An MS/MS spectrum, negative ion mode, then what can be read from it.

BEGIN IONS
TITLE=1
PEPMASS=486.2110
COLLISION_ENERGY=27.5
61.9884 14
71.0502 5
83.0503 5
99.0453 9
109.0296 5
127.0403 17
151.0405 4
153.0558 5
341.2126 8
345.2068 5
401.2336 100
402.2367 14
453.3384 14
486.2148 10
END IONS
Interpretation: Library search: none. No confident formula. Small ions: 127.0403 C6H7O3-, 99.0453 C5H7O2-.

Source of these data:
Source given for the study: Syzygium hancei
MS platform: Q Exactive
Study: Reference metabolome of Syzygium hancei, several tissues, redundant spectra removed
